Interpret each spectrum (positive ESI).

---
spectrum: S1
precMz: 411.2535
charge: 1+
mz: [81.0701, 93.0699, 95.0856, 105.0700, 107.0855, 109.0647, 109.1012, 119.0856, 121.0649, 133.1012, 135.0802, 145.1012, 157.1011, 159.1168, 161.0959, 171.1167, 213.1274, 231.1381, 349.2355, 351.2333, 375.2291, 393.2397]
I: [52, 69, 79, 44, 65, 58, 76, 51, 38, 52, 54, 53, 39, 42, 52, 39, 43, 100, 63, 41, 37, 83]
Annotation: Ion formula probably C26H35O4+. Eluted at 218 s.
Fragment ions: m/z 81.0701 C6H9+; m/z 93.0699 C7H9+; m/z 95.0856 C7H11+; m/z 105.0700 C8H9+; m/z 107.0855 C8H11+; m/z 109.0647 C7H9O+; m/z 109.1012 C8H13+; m/z 119.0856 C9H11+; m/z 121.0649 C8H9O+; m/z 135.0802 C9H11O+; m/z 157.1011 C12H13+; m/z 161.0959 C11H13O+; m/z 171.1167 C13H15+; m/z 213.1274 C15H17O+; m/z 231.1381 C15H19O2+

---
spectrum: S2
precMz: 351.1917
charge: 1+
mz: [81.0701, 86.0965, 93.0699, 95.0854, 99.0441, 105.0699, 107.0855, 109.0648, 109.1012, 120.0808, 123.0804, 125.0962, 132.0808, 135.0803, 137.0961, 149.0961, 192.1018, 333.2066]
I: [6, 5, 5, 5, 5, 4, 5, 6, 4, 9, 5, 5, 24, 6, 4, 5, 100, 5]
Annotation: Likely formula C18H26N2O5 ([M+H]+, ion C18H27N2O5+). Eluted at 210 s.
Fragment ions: m/z 81.0701 C6H9+; m/z 86.0965 C5H12N+; m/z 93.0699 C7H9+; m/z 95.0854 C7H11+; m/z 99.0441 C5H7O2+; m/z 105.0699 C8H9+; m/z 107.0855 C8H11+; m/z 109.0648 C7H9O+; m/z 109.1012 C8H13+; m/z 120.0808 C8H10N+; m/z 123.0804 C8H11O+; m/z 125.0962 C8H13O+; m/z 132.0808 C9H10N+; m/z 135.0803 C9H11O+; m/z 137.0961 C9H13O+; m/z 149.0961 C10H13O+; m/z 192.1018 C11H14NO2+
Ranked candidates for C18H26N2O5 [M+H]+: CC(C)CC(NC(=O)C(Cc1ccccc1)NCCC(=O)O)C(=O)O: 0.10; not listed: 0.90

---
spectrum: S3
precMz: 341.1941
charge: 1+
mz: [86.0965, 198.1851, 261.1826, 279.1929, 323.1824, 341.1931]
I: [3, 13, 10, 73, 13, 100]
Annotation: Candidate ion formulas, none certain: C16H30NaO6+ (score 0.10, explains 84%). Neutral losses: H2O to 323.1824. Eluted at 209 s.

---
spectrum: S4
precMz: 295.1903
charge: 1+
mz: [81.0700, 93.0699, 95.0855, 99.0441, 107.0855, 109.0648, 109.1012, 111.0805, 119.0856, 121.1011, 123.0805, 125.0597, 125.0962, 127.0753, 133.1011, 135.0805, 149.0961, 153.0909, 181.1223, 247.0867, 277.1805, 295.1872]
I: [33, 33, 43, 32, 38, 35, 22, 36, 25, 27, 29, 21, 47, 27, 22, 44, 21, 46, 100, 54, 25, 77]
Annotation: Neutral losses: H2O to 277.1805. Fragments with one fitting formula: 149.0961 C10H13O+, 135.0805 C9H11O+, 127.0753 C7H11O2+, 125.0962 C8H13O+, 125.0597 C7H9O2+, 123.0805 C8H11O+, 119.0856 C9H11+, 111.0805 C7H11O+, 109.1012 C8H13+, 109.0648 C7H9O+, 107.0855 C8H11+, 99.0441 C5H7O2+, 95.0855 C7H11+, 93.0699 C7H9+, 81.0700 C6H9+. Eluted at 209 s.

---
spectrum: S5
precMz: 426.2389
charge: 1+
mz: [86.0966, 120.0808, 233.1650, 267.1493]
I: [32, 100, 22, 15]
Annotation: [M+H]+ of C24H31N3O4; a weak lead is Leu-Phe-Phe, CC(C)CC(N)C(=O)NC(Cc1ccccc1)C(=O)NC(Cc1ccccc1)C(=O)O or something close to it. Class: Polypeptides. Eluted at 218 s.
Fragment ions: m/z 86.0966 C5H12N+; m/z 120.0808 C8H10N+; m/z 233.1650 C14H21N2O+; m/z 267.1493 C17H19N2O+
Ranked candidates for C24H31N3O4 [M+H]+: Phe-Leu-Phe, CC(C)CC(NC(=O)C(N)Cc1ccccc1)C(=O)NC(Cc1ccccc1)C(=O)O: 0.25; Leu-Phe-Phe, CC(C)CC(N)C(=O)NC(Cc1ccccc1)C(=O)NC(Cc1ccccc1)C(=O)O: 0.14; Phe-Phe-Leu, CC(C)CC(NC(=O)C(Cc1ccccc1)NC(=O)C(N)Cc1ccccc1)C(=O)O: 0.04; Phe-Ile-Phe, CCC(C)C(NC(=O)C(N)Cc1ccccc1)C(=O)NC(Cc1ccccc1)C(=O)O: 0.03; not listed: 0.54

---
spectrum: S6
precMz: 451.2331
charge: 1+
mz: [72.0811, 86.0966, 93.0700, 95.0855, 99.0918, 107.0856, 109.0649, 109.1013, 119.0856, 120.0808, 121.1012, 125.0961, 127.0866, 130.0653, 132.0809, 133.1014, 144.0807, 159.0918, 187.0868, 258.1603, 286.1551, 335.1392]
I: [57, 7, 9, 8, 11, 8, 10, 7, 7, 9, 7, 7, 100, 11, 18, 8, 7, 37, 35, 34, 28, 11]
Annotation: [M+H]+ of C25H30N4O4; a weak lead is CC(C)C(N)C(=O)NC(Cc1c[nH]c2ccccc12)C(=O)NC(Cc1ccccc1)C(=O)O or something close to it. Eluted at 214 s.
Fragment ions: m/z 72.0811 C4H10N+; m/z 86.0966 C5H12N+; m/z 93.0700 C7H9+; m/z 95.0855 C7H11+; m/z 99.0918 C5H11N2+; m/z 107.0856 C8H11+; m/z 109.0649 C7H9O+; m/z 109.1013 C8H13+; m/z 119.0856 C9H11+; m/z 120.0808 C8H10N+; m/z 125.0961 C8H13O+; m/z 127.0866 C6H11N2O+; m/z 130.0653 C9H8N+; m/z 132.0809 C9H10N+; m/z 144.0807 C10H10N+; m/z 159.0918 C10H11N2+; m/z 187.0868 C11H11N2O+; m/z 258.1603 C15H20N3O+; m/z 286.1551 C16H20N3O2+; m/z 335.1392 C20H19N2O3+
Ranked candidates for C25H30N4O4 [M+H]+: CC(C)C(N)C(=O)NC(Cc1c[nH]c2ccccc12)C(=O)NC(Cc1ccccc1)C(=O)O: 0.64; not listed: 0.36

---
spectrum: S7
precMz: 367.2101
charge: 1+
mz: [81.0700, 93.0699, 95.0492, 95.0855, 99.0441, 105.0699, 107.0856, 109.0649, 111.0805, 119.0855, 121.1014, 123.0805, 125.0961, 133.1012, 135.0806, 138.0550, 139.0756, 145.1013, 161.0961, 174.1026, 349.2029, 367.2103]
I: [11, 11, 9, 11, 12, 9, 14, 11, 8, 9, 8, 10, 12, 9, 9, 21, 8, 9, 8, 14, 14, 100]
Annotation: Ion formula probably C20H31O6+. A better scan would help confirm this. Eluted at 208 s.
Fragment ions: m/z 81.0700 C6H9+; m/z 93.0699 C7H9+; m/z 95.0492 C6H7O+; m/z 95.0855 C7H11+; m/z 99.0441 C5H7O2+; m/z 105.0699 C8H9+; m/z 107.0856 C8H11+; m/z 109.0649 C7H9O+; m/z 111.0805 C7H11O+; m/z 119.0855 C9H11+; m/z 123.0805 C8H11O+; m/z 125.0961 C8H13O+; m/z 135.0806 C9H11O+; m/z 139.0756 C8H11O2+; m/z 161.0961 C11H13O+; m/z 367.2103 precursor

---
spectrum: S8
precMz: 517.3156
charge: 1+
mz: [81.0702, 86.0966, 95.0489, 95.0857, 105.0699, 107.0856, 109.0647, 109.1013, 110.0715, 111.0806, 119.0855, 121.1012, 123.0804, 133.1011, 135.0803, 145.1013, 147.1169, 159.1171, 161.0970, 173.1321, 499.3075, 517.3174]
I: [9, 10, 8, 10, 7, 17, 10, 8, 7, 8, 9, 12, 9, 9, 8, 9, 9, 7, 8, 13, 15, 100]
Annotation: Fragments with one fitting formula: 173.1321 C13H17+, 135.0803 C9H11O+, 123.0804 C8H11O+, 119.0855 C9H11+, 111.0806 C7H11O+, 110.0715 C5H8N3+, 109.1013 C8H13+, 109.0647 C7H9O+, 107.0856 C8H11+, 105.0699 C8H9+, 95.0857 C7H11+, 95.0489 C6H7O+, 86.0966 C5H12N+, 81.0702 C6H9+. Eluted at 215 s.

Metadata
Source given for the study: environmental samples
Mass spectrometer: Q Exactive
Method: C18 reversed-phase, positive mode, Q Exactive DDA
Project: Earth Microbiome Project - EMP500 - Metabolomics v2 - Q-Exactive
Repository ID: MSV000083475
